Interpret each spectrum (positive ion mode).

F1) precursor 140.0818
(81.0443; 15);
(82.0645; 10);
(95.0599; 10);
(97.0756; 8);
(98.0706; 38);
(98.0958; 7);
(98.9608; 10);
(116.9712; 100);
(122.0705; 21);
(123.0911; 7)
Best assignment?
C6H10N3O+; most likely C6H9N3O as [M+H]+. No structure assigned. Some main peaks are unassigned, so the spectrum may be mixed. RT 16.5 min.

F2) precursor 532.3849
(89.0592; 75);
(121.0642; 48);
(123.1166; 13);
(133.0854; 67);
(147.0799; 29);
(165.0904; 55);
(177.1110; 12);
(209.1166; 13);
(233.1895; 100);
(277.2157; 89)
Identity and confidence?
[M+NH4]+ of C28H50O8, probably CC(C)(C)CC(C)(C)c1ccc(OCCOCCOCCOCCOCCOCCOCCO)cc1. RT 16.1 min.
Fragment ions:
277.2157: C18H29O2+
233.1895: C16H25O+
209.1166: C12H17O3+
165.0904: C10H13O2+
147.0799: C10H11O+
123.1166: C9H15+
121.0642: C8H9O+
Chance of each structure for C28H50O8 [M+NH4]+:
CC(C)(C)CC(C)(C)c1ccc(OCCOCCOCCOCCOCCOCCOCCO)cc1 (73%)
none of these (27%)

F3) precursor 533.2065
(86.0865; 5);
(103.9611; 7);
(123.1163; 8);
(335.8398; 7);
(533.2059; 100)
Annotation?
Ion formula probably C29H35NaO6P+. Another ion of the same compound would help confirm this. RT 15.3 min.

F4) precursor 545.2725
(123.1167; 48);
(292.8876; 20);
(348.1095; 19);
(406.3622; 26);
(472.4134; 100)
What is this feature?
Composition C25H46KO10+; not identified further. Another ion of the same compound would help confirm this. Some main peaks are unassigned, so the spectrum may be mixed. RT 16.6 min.

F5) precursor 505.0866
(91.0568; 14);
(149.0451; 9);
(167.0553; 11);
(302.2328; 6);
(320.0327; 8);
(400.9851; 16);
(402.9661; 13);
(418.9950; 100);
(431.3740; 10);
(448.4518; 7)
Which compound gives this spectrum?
Low-mass fragments fit 167.0553 C6H7N4O2+, 149.0451 C6H5N4O+. No confident formula. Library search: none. RT 15.5 min.

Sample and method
Organism: Sorghum bicolor
Instrument: Orbitrap Fusion
Preparation in this study: Roots ground under dry ice, methanol-chloroform-water extraction, polar phase concentrated 5x; Acquity HSS T3 UPLC, water/acetonitrile with formic acid, Orbitrap Fusion, positive ESI, data-dependent HCD MS2.
Material: root
Strain: accession PI56
Method: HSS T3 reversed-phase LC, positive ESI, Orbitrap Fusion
Data set: Sorghum Root Metabolomics
Keywords: Sorghum, root, plant
